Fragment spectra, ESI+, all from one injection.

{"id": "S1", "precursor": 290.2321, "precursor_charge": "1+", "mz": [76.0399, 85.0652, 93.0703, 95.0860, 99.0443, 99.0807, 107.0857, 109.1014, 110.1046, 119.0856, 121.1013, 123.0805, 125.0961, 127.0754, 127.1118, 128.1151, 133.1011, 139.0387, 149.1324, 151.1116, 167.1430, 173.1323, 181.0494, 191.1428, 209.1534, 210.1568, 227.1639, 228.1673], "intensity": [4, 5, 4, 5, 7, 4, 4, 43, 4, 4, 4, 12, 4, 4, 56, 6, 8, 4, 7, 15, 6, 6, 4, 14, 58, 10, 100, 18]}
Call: Likely formula C15H28O4 ([M+NH4]+, ion C15H32NO4+). Confidence 0.86. Eluted at 2.6 min.
Peaks: m/z 85.0652 C5H9O+; m/z 95.0860 C7H11+; m/z 99.0443 C5H7O2+; m/z 109.1014 C8H13+; m/z 119.0856 C9H11+; m/z 127.1118 C8H15O+; m/z 133.1011 C10H13+; m/z 149.1324 C11H17+; m/z 151.1116 C10H15O+; m/z 173.1323 C13H17+; m/z 191.1428 C13H19O+; m/z 209.1534 C13H21O2+; m/z 227.1639 C13H23O3+

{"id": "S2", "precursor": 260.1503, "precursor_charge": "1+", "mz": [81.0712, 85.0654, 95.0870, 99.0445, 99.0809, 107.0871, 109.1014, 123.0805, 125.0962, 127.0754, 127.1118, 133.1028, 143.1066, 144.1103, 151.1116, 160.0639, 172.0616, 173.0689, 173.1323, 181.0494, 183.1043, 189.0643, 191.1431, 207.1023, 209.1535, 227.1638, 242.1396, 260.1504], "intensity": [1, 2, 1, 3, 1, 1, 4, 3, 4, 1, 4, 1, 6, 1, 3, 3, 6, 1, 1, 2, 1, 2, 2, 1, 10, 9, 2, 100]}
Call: Ion formula probably C12H22NO5+. A better scan would help confirm this. Eluted at 2.6 min.

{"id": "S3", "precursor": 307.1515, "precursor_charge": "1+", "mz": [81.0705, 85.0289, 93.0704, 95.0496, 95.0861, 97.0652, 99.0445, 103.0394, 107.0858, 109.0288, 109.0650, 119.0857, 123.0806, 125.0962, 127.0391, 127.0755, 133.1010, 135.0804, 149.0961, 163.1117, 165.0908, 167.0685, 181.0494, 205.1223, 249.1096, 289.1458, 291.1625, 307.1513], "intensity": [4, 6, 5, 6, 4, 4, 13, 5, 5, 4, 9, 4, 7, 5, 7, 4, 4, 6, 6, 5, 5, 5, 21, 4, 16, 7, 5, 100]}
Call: Likely formula C15H24O5 ([M+Na]+, ion C15H24NaO5+). Confidence 0.86. Eluted at 2.6 min.
Peaks: m/z 81.0705 C6H9+; m/z 85.0289 C4H5O2+; m/z 93.0704 C7H9+; m/z 95.0496 C6H7O+; m/z 95.0861 C7H11+; m/z 97.0652 C6H9O+; m/z 99.0445 C5H7O2+; m/z 103.0394 C4H7O3+; m/z 107.0858 C8H11+; m/z 109.0288 C6H5O2+; m/z 109.0650 C7H9O+; m/z 119.0857 C9H11+; m/z 127.0391 C6H7O3+; m/z 127.0755 C7H11O2+; m/z 133.1010 C10H13+; m/z 149.0961 C10H13O+; m/z 163.1117 C11H15O+; m/z 165.0908 C10H13O2+; m/z 167.0685 C7H12NaO3+; m/z 181.0494 C9H9O4+; m/z 205.1223 C13H17O2+; m/z 249.1096 C12H18NaO4+; m/z 307.1513 C15H24NaO5+ precursor

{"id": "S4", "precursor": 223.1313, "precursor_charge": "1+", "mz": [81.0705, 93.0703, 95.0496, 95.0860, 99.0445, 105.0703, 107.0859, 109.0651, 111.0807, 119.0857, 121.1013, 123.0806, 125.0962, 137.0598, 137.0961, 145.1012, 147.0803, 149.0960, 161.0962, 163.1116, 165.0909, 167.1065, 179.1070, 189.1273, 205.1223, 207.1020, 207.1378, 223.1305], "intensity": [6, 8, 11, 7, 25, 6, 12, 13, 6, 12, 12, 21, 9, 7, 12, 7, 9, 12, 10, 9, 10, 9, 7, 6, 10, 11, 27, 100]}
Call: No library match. No confident formula. Mass differences fit C2H4O2 to 163.1116. By mass alone: 163.1116 C11H15O+, 149.0960 C10H13O+, 145.1012 C11H13+, 137.0961 C9H13O+, 119.0857 C9H11+, 111.0807 C7H11O+, 109.0651 C7H9O+, 107.0859 C8H11+, 105.0703 C8H9+, 99.0445 C5H7O2+, 95.0860 C7H11+, 95.0496 C6H7O+, 81.0705 C6H9+. Eluted at 2.6 min.

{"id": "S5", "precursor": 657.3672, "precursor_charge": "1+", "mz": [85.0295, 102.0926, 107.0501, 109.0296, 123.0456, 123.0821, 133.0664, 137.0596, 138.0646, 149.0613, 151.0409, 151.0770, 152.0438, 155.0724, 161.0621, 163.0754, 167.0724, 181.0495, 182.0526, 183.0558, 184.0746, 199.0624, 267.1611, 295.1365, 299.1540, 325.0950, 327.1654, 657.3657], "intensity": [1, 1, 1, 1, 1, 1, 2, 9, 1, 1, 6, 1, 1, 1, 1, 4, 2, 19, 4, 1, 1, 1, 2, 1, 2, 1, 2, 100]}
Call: Likely HO-PEG14-OH, OCCOCCOCCOCCOCCOCCOCCOCCOCCOCCOCCOCCOCCOCCO (C28H58O15, [M+Na]+). Class: Organooxygen compounds. Another ion of the same compound would help confirm this. Confidence 0.76. Eluted at 2.6 min.
Peaks: m/z 137.0596 C8H9O2+; m/z 163.0754 C10H11O2+; m/z 181.0495 C9H9O4+; m/z 327.1654 C13H27O9+; m/z 657.3657 C28H58NaO15+ precursor

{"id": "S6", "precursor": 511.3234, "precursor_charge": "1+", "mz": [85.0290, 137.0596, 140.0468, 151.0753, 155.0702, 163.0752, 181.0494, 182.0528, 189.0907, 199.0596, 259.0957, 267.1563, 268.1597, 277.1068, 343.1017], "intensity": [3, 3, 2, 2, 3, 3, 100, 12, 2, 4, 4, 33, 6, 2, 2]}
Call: Composition C26H48NaO8+; not identified further. A better scan would help confirm this. Confidence 0.95. Eluted at 2.6 min.
Peaks: m/z 181.0494 C9H9O4+; m/z 199.0596 C9H11O5+; m/z 267.1563 C13H24NaO4+
Candidates for C13H24O4 [2M+Na]+, with the chance of each: Brassylic acid, O=C(O)CCCCCCCCCCCC(=O)O (0.30); other (0.70)

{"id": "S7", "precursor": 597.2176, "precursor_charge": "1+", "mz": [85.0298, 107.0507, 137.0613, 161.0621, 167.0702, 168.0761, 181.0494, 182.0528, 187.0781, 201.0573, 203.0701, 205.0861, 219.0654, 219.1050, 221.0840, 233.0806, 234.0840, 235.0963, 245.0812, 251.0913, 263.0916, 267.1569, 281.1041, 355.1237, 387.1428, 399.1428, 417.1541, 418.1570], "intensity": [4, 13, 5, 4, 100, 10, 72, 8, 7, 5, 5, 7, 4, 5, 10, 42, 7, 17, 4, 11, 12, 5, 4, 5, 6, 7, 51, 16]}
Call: Tentatively COc1cc(C(=O)C2COC(c3cc(OC)c(OC4OC(CO)C(O)C(O)C4O)c(OC)c3)C2CO)cc(OC)c1O or a related isomer (C28H36O14, [M+H]+). Class: Lignan glycosides. Confidence 0.51. Eluted at 2.6 min.
Peaks: m/z 167.0702 C9H11O3+; m/z 181.0494 C9H9O4+; m/z 203.0701 C12H11O3+; m/z 205.0861 C12H13O3+; m/z 219.0654 C12H11O4+; m/z 233.0806 C13H13O4+; m/z 235.0963 C13H15O4+; m/z 245.0812 C14H13O4+; m/z 251.0913 C13H15O5+; m/z 263.0916 C14H15O5+; m/z 355.1237 C13H23O11+; m/z 387.1428 C21H23O7+; m/z 399.1428 C22H23O7+; m/z 417.1541 C22H25O8+

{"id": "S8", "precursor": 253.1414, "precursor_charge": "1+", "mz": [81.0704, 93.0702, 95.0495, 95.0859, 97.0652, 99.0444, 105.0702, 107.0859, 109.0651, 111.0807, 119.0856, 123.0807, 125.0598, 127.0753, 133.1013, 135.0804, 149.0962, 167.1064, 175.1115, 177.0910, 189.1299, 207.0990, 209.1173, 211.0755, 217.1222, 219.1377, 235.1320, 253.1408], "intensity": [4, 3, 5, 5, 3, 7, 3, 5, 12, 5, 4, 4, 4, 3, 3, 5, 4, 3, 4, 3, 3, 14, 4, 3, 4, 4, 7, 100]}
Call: Ion formula probably C12H22NaO4+. The call may need more than this one scan. Confidence 0.54. Eluted at 2.7 min.
Peaks: m/z 81.0704 C6H9+; m/z 93.0702 C7H9+; m/z 95.0495 C6H7O+; m/z 95.0859 C7H11+; m/z 97.0652 C6H9O+; m/z 99.0444 C5H7O2+; m/z 105.0702 C8H9+; m/z 107.0859 C8H11+; m/z 109.0651 C7H9O+; m/z 111.0807 C7H11O+; m/z 119.0856 C9H11+; m/z 125.0598 C7H9O2+; m/z 127.0753 C7H11O2+; m/z 133.1013 C10H13+; m/z 149.0962 C10H13O+; m/z 167.1064 C10H15O2+; m/z 175.1115 C12H15O+; m/z 207.0990 C10H16NaO3+; m/z 253.1408 C12H22NaO4+ precursor

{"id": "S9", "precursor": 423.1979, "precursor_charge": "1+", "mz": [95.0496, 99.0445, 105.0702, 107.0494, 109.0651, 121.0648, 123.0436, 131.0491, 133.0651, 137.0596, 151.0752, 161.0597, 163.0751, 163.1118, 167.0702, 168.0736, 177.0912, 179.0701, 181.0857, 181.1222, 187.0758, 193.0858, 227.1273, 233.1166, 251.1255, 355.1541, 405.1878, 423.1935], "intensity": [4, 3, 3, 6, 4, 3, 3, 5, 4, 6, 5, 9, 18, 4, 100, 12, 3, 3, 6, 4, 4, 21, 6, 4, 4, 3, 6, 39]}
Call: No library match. Candidate ion formulas, none certain: C17H31N2O10+, score 0.43; C18H35N2O5S2+, score 0.10. By mass alone: 107.0494 C7H7O+. Eluted at 2.7 min.

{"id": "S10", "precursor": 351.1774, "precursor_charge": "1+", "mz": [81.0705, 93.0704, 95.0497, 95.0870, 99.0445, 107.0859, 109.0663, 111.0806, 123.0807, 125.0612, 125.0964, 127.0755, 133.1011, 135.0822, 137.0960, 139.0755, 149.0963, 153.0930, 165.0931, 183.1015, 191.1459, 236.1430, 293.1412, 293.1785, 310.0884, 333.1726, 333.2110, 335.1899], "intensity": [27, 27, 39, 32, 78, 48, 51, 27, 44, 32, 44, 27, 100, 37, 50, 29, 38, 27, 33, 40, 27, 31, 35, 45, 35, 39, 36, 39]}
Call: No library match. No confident formula. By mass alone: 149.0963 C10H13O+, 137.0960 C9H13O+, 133.1011 C10H13+, 127.0755 C7H11O2+, 111.0806 C7H11O+, 107.0859 C8H11+, 99.0445 C5H7O2+, 95.0497 C6H7O+, 93.0704 C7H9+, 81.0705 C6H9+. Eluted at 2.7 min.

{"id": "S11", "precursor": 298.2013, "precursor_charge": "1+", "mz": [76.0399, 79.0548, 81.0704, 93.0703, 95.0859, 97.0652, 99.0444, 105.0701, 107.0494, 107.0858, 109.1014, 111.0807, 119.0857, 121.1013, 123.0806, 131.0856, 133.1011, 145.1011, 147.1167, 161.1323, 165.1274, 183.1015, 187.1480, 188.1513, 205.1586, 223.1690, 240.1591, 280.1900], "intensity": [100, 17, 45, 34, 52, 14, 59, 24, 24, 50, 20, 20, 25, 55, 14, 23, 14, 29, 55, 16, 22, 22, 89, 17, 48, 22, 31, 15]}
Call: A weak lead: FA 14:2;O amide of glycine, C16H27NO4, [M+H]+. Confidence 0.55. Eluted at 2.7 min.
Peaks: m/z 76.0399 C2H6NO2+; m/z 79.0548 C6H7+; m/z 81.0704 C6H9+; m/z 93.0703 C7H9+; m/z 95.0859 C7H11+; m/z 97.0652 C6H9O+; m/z 99.0444 C5H7O2+; m/z 105.0701 C8H9+; m/z 107.0494 C7H7O+; m/z 107.0858 C8H11+; m/z 109.1014 C8H13+; m/z 111.0807 C7H11O+; m/z 119.0857 C9H11+; m/z 131.0856 C10H11+; m/z 133.1011 C10H13+; m/z 145.1011 C11H13+; m/z 147.1167 C11H15+; m/z 161.1323 C12H17+; m/z 165.1274 C11H17O+; m/z 183.1015 C10H15O3+; m/z 187.1480 C14H19+; m/z 205.1586 C14H21O+; m/z 223.1690 C14H23O2+; m/z 240.1591 C13H22NO3+; m/z 280.1900 C16H26NO3+

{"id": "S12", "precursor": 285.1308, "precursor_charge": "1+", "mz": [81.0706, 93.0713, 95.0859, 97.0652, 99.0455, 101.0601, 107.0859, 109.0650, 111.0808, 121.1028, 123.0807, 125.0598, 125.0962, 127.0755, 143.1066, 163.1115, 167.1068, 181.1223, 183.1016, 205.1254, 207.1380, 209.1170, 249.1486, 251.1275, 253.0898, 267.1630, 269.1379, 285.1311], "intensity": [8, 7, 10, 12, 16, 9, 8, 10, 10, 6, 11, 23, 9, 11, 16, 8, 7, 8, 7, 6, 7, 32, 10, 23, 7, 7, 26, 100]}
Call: Ion formula probably C12H22NaO6+. Another ion of the same compound would help confirm this. Confidence 0.80. Eluted at 2.7 min.
Peaks: m/z 81.0706 C6H9+; m/z 95.0859 C7H11+; m/z 97.0652 C6H9O+; m/z 101.0601 C5H9O2+; m/z 107.0859 C8H11+; m/z 109.0650 C7H9O+; m/z 111.0808 C7H11O+; m/z 125.0598 C7H9O2+; m/z 127.0755 C7H11O2+; m/z 143.1066 C8H15O2+; m/z 163.1115 C11H15O+; m/z 167.1068 C10H15O2+; m/z 181.1223 C11H17O2+; m/z 183.1016 C10H15O3+; m/z 209.1170 C12H17O3+; m/z 285.1311 C12H22NaO6+ precursor

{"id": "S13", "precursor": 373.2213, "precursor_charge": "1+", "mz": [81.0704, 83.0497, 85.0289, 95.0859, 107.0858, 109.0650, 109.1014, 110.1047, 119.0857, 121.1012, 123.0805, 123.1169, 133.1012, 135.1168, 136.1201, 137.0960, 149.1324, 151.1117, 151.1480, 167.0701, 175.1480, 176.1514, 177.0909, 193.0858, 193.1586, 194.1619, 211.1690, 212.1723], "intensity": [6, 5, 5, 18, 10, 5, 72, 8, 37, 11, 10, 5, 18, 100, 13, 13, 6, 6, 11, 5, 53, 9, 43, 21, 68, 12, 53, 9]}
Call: Likely formula C19H32O7 ([M+H]+, ion C19H33O7+). Class: Fatty Acyls. Confidence 0.97. Eluted at 2.7 min.
Peaks: m/z 81.0704 C6H9+; m/z 83.0497 C5H7O+; m/z 85.0289 C4H5O2+; m/z 95.0859 C7H11+; m/z 107.0858 C8H11+; m/z 109.0650 C7H9O+; m/z 109.1014 C8H13+; m/z 119.0857 C9H11+; m/z 123.1169 C9H15+; m/z 133.1012 C10H13+; m/z 135.1168 C10H15+; m/z 137.0960 C9H13O+; m/z 149.1324 C11H17+; m/z 151.1117 C10H15O+; m/z 151.1480 C11H19+; m/z 167.0701 C9H11O3+; m/z 175.1480 C13H19+; m/z 177.0909 C11H13O2+; m/z 193.0858 C11H13O3+; m/z 193.1586 C13H21O+; m/z 211.1690 C13H23O2+
Candidates for C19H32O7 [M+H]+, with the chance of each: CC1=CC(=O)CC(C)(C)C1CCC(C)OC1OC(CO)C(O)C(O)C1O (0.12); other (0.88)

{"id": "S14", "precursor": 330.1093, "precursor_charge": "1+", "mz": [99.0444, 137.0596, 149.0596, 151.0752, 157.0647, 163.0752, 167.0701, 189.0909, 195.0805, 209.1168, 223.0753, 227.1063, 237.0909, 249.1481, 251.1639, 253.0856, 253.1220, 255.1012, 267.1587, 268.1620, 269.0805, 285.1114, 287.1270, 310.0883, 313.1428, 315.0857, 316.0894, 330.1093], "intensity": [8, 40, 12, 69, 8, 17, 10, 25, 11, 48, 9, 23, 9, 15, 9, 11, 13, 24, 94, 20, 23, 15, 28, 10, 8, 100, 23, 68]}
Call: Probably not a sample metabolite as such: calcium adduct ion, CaC12H22N2O6+. Confidence 0.56. Eluted at 2.7 min.

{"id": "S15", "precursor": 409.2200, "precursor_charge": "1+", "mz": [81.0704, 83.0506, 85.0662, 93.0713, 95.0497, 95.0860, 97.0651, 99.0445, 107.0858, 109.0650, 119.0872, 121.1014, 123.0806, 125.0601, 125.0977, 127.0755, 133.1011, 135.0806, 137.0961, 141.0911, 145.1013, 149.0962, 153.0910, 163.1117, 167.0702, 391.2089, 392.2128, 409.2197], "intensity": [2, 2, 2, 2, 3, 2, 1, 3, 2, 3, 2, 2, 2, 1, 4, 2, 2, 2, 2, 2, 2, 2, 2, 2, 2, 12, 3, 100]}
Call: Likely formula C20H34O7 ([M+Na]+, ion C20H34NaO7+). Confidence 0.86. Eluted at 2.8 min.
Peaks: m/z 81.0704 C6H9+; m/z 95.0497 C6H7O+; m/z 95.0860 C7H11+; m/z 97.0651 C6H9O+; m/z 99.0445 C5H7O2+; m/z 107.0858 C8H11+; m/z 109.0650 C7H9O+; m/z 125.0601 C7H9O2+; m/z 127.0755 C7H11O2+; m/z 133.1011 C10H13+; m/z 137.0961 C9H13O+; m/z 141.0911 C8H13O2+; m/z 145.1013 C11H13+; m/z 149.0962 C10H13O+; m/z 153.0910 C9H13O2+; m/z 163.1117 C11H15O+; m/z 167.0702 C9H11O3+; m/z 391.2089 C20H32NaO6+; m/z 409.2197 C20H34NaO7+ precursor

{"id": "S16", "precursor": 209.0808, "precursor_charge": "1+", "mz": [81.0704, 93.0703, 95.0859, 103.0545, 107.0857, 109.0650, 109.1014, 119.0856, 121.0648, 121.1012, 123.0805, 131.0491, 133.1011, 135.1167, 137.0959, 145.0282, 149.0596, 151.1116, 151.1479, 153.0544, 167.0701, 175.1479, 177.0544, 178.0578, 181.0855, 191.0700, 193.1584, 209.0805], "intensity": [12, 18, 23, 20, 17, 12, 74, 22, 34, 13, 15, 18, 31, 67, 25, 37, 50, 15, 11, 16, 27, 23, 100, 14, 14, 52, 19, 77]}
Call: Tentatively Sinapaldehyde, COc1cc(C=CC=O)cc(OC)c1O (C11H12O4, [M+H]+). Confidence 0.53. Eluted at 2.8 min.
Peaks: m/z 81.0704 C6H9+; m/z 93.0703 C7H9+; m/z 95.0859 C7H11+; m/z 103.0545 C8H7+; m/z 107.0857 C8H11+; m/z 109.0650 C7H9O+; m/z 109.1014 C8H13+; m/z 119.0856 C9H11+; m/z 121.0648 C8H9O+; m/z 131.0491 C9H7O+; m/z 137.0959 C9H13O+; m/z 145.0282 C9H5O2+; m/z 149.0596 C9H9O2+; m/z 153.0544 C8H9O3+; m/z 167.0701 C9H11O3+; m/z 177.0544 C10H9O3+; m/z 181.0855 C10H13O3+; m/z 191.0700 C11H11O3+; m/z 209.0805 C11H13O4+ precursor
Candidates for C11H12O4 [M+H]+, with the chance of each: Sinapaldehyde, COc1cc(C=CC=O)cc(OC)c1O (0.53); other (0.47)

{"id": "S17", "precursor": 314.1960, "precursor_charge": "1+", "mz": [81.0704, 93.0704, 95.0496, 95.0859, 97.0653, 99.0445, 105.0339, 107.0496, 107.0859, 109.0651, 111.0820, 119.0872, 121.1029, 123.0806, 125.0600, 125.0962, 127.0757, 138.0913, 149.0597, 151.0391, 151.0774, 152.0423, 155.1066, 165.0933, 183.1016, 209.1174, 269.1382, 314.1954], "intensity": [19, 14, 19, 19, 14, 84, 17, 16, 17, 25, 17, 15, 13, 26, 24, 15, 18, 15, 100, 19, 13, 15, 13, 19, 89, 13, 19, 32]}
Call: Ion formula probably C16H28NO5+. Confidence 0.81. Eluted at 2.8 min.
Peaks: m/z 81.0704 C6H9+; m/z 93.0704 C7H9+; m/z 95.0496 C6H7O+; m/z 95.0859 C7H11+; m/z 97.0653 C6H9O+; m/z 99.0445 C5H7O2+; m/z 105.0339 C7H5O+; m/z 107.0496 C7H7O+; m/z 107.0859 C8H11+; m/z 109.0651 C7H9O+; m/z 125.0600 C7H9O2+; m/z 127.0757 C7H11O2+; m/z 138.0913 C8H12NO+; m/z 149.0597 C9H9O2+; m/z 151.0391 C8H7O3+; m/z 155.1066 C9H15O2+; m/z 183.1016 C10H15O3+; m/z 209.1174 C12H17O3+; m/z 269.1382 C14H21O5+; m/z 314.1954 C16H28NO5+ precursor

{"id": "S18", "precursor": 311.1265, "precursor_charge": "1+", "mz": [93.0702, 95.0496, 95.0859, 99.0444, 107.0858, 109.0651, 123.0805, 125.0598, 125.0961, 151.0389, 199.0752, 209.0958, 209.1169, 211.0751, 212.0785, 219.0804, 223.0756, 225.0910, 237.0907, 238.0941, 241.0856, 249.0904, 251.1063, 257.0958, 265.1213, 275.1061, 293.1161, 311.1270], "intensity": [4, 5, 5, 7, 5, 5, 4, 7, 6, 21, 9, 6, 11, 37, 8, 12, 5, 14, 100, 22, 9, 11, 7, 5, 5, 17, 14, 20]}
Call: Ion formula probably C19H19O4+. A better scan would help confirm this. Confidence 0.64. Eluted at 2.8 min.
Peaks: m/z 93.0702 C7H9+; m/z 95.0496 C6H7O+; m/z 95.0859 C7H11+; m/z 99.0444 C5H7O2+; m/z 107.0858 C8H11+; m/z 109.0651 C7H9O+; m/z 125.0598 C7H9O2+; m/z 151.0389 C8H7O3+; m/z 199.0752 C13H11O2+; m/z 209.0958 C15H13O+; m/z 211.0751 C14H11O2+; m/z 219.0804 C16H11O+; m/z 223.0756 C15H11O2+; m/z 225.0910 C15H13O2+; m/z 237.0907 C16H13O2+; m/z 241.0856 C15H13O3+; m/z 249.0904 C17H13O2+; m/z 251.1063 C17H15O2+; m/z 257.0958 C19H13O+; m/z 265.1213 C18H17O2+; m/z 275.1061 C19H15O2+; m/z 311.1270 C19H19O4+ precursor
Candidates for C19H18O4 [M+H]+, with the chance of each: O=C1CCc2ccc(O)c(c2)-c2cc(ccc2O)CCC2OC12 (0.10); O=C1C=CCCc2ccc(O)c(c2)-c2cc(ccc2O)CC1O (0.04); other (0.86)

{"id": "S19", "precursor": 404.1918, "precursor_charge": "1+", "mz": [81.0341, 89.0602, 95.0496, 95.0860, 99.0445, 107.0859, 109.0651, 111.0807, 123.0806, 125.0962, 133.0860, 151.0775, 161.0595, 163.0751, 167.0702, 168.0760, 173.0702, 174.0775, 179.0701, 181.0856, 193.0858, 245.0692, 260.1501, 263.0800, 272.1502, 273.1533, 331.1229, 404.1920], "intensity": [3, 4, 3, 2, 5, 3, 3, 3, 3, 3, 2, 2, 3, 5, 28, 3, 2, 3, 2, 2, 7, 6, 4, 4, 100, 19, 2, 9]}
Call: Likely formula C19H25N5O5 ([M+H]+, ion C19H26N5O5+). Confidence 0.84. Eluted at 2.8 min.
Peaks: m/z 99.0445 C5H7O2+; m/z 163.0751 C10H11O2+; m/z 167.0702 C9H11O3+; m/z 193.0858 C11H13O3+; m/z 272.1502 C14H18N5O+; m/z 404.1920 C19H26N5O5+ precursor
Candidates for C19H25N5O5 [M+H]+, with the chance of each: CCCCCC(=O)Cc1cnc2c3ncn(C4OC(CO)C(O)C4O)c3ncn12 (in silico) (0.18); Nc1nc(C#CCCCC2(O)CCC2)nc2c1ncn2C1OC(CO)C(O)C1O (0.03); other (0.79)

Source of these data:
Listed for the study as a whole: Homo sapiens, environmental samples
Instrument: Orbitrap (Q-Exactive)
Study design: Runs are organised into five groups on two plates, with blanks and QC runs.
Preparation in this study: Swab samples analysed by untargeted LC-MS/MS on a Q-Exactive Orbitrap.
Material: swab
